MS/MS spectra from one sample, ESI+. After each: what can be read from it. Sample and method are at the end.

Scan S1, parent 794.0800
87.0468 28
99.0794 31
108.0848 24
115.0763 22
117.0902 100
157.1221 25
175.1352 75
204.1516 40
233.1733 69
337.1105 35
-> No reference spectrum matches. Formula: undetermined. Small ions: 157.1221 C9H17O2+. tR 8.7 min.

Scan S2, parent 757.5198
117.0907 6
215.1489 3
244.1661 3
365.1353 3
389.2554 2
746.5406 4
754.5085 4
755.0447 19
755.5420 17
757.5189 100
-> Tentative composition C41H75NO9P+. The selected precursor is its M+1 isotope peak. tR 8.4 min.

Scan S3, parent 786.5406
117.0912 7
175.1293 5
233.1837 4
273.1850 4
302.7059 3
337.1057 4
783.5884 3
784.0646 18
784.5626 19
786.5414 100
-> Tentative composition C46H77NO7P+. A better scan would help confirm this. tR 8.5 min.

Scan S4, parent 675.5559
261.1864 3
283.2643 27
284.2684 5
337.1061 11
339.2699 6
357.2790 100 C24H37O2+
358.2822 27
359.2875 4
365.1361 30
375.2896 9 C24H39O3+
-> Tentative composition C42H75O6+. Confidence 0.68. tR 8.9 min.
Chance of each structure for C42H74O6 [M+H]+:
- CCCCCCC(O)CCCCCCCCCCC(=O)OC1CCC2(C)C(CCC3C2CC(O)C2(C)C(C(C)CCC(=O)O)CCC32)C1 (in silico) 0.07
- CCCCCCC(O)CCCCCCCCCCC(=O)OC1CCC2(C)C(C1)CC(O)C1C2CCC2(C)C(C(C)CCC(=O)O)CCC12 (in silico) 0.04
- not listed 0.89

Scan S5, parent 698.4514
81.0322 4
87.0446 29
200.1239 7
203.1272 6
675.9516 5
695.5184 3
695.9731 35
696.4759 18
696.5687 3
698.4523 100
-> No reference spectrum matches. Formula: undetermined. Small ions: 87.0446 C4H7O2+. tR 8.4 min.

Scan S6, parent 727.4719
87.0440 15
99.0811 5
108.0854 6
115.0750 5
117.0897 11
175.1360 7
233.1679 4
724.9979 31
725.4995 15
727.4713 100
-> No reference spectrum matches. Formula: undetermined. Small ions: 115.0750 C6H11O2+, 87.0440 C4H7O2+. tR 8.6 min.

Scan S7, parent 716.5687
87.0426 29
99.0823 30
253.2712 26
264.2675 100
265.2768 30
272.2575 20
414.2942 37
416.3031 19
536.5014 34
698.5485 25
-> Tentative composition C40H78NO9+. tR 8.9 min.

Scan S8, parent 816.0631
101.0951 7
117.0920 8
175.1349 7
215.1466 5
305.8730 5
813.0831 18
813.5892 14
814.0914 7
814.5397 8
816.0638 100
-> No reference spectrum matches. Formula: undetermined. tR 8.7 min.

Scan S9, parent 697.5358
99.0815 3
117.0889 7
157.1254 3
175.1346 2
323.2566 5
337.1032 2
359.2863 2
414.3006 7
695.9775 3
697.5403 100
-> Tentative composition C42H74NaO6+. This ion alone may not settle the call. tR 8.9 min.

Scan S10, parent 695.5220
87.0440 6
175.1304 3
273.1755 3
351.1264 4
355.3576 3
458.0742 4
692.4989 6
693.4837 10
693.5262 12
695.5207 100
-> Tentative composition C42H72NaO6+. This ion alone may not settle the call. tR 8.6 min.

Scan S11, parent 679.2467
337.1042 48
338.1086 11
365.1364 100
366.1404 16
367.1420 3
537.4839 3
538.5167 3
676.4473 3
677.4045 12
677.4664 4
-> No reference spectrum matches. Tentative formulas, best first: C33H40N2NaO12+ (score 0.09, explains 63%). tR 8.7 min.

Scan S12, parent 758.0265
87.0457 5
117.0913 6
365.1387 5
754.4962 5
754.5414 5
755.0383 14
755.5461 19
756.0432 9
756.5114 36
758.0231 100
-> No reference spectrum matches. Formula: undetermined. Small ions: 117.0913 C6H13O2+. tR 8.4 min.

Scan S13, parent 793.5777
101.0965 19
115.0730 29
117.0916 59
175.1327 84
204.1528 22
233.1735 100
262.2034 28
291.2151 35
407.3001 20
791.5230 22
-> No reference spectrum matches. Formula: undetermined. Small ions: 117.0916 C6H13O2+, 101.0965 C6H13O+. tR 8.8 min.

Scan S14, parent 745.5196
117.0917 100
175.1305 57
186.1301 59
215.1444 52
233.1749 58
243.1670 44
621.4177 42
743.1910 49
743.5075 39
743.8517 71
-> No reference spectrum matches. Formula: undetermined. tR 8.5 min.

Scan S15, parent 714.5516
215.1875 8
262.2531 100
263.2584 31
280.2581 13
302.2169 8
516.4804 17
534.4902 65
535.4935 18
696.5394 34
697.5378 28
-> The ion is C40H76NO9+. A better scan would help confirm this. tR 8.5 min.

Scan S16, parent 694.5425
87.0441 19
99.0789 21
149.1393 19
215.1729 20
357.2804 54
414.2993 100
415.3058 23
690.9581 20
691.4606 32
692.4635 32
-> Tentative composition C44H72NO5+. A better scan would help confirm this. tR 8.9 min.

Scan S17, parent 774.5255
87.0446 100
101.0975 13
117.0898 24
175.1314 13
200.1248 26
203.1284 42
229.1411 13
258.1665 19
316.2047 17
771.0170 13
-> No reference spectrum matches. Formula: undetermined. Small ions: 87.0446 C4H7O2+. tR 8.9 min.

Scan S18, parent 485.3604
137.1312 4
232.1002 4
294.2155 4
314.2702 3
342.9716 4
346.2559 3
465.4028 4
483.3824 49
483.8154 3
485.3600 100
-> Tentative composition C29H50NaO4+. This ion alone may not settle the call. tR 8.5 min.

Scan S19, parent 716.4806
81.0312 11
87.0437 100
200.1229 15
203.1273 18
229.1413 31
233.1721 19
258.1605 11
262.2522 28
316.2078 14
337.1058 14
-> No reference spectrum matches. Formula: undetermined. Small ions: 87.0437 C4H7O2+. tR 8.6 min.

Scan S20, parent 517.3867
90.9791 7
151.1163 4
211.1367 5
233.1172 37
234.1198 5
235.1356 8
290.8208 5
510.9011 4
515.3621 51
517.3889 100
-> The ion is C30H54NaO5+. A better scan would help confirm this. tR 8.8 min.

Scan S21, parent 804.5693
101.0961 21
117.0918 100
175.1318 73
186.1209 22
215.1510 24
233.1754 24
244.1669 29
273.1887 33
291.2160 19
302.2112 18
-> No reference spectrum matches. Formula: undetermined. Small ions: 101.0961 C6H13O+. tR 8.7 min.

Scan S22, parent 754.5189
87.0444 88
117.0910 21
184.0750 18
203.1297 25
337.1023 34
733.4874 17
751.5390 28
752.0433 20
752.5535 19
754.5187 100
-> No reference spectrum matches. Formula: undetermined. Small ions: 117.0910 C6H13O2+, 87.0444 C4H7O2+. tR 8.7 min.

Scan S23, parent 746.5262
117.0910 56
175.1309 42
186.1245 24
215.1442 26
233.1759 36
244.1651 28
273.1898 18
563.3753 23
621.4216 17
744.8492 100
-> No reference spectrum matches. Formula: undetermined. Small ions: 117.0910 C6H13O2+. tR 8.4 min.

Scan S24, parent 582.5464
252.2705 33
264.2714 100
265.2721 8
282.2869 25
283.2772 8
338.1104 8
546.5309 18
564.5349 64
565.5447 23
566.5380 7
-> The ion is C36H72NO4+. tR 8.8 min.

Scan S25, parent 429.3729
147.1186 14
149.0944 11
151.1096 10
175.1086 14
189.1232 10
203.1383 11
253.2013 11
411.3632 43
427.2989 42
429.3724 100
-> The ion is C29H49O2+. tR 8.5 min.

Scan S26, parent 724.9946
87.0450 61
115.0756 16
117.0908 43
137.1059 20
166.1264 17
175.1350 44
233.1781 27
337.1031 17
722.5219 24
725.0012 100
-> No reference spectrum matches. Formula: undetermined. Small ions: 117.0908 C6H13O2+, 115.0756 C6H11O2+. tR 8.6 min.

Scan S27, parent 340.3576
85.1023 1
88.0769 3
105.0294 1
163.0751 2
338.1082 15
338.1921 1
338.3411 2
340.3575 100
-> The ion is C22H46NO+. A better scan would help confirm this. tR 8.6 min.

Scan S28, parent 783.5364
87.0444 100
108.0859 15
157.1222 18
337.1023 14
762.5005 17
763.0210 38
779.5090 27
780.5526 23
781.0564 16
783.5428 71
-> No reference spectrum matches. Formula: undetermined. Small ions: 157.1222 C9H17O2+, 87.0444 C4H7O2+. tR 8.8 min.

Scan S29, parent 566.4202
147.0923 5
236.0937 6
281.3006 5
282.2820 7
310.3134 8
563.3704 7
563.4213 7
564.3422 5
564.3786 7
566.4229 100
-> Tentative composition C36H56NO4+. A better scan would help confirm this. tR 8.4 min.

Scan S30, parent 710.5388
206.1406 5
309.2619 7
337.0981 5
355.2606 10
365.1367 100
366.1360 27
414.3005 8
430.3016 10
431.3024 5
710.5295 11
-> Tentative composition C44H72NO6+. A better scan would help confirm this. tR 8.8 min.

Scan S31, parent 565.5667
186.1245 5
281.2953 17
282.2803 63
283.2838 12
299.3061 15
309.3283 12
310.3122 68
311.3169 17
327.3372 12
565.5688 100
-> The ion is C36H73N2O2+. A better scan would help confirm this. tR 8.9 min.

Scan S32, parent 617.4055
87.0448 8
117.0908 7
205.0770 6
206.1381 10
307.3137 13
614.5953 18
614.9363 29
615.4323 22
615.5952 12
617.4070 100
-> Tentative composition C36H57O8+. A better scan would help confirm this. tR 8.5 min.

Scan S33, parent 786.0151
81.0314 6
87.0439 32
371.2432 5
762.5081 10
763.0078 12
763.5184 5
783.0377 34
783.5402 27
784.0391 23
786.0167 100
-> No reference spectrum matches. Formula: undetermined. Small ions: 87.0439 C4H7O2+. tR 8.9 min.

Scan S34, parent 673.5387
309.2617 28
337.2520 25 C24H33O+
355.2636 100 C24H35O2+
356.2678 25
357.2785 20 C24H37O2+
365.1347 25
373.2735 61 C24H37O3+
374.2760 18
669.9296 17
671.4835 32
-> The ion is C42H73O6+. A better scan would help confirm this. Confidence 0.96. tR 8.6 min.

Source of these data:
Organism or sample type: Homo sapiens
Mass spectrometer: maXis
Preparation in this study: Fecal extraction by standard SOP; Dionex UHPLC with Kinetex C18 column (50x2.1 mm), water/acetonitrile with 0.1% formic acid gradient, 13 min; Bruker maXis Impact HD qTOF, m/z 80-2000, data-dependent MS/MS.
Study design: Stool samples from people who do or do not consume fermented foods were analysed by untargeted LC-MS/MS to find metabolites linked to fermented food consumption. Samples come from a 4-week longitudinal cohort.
Material: feces
Data set: Danone fermentation study
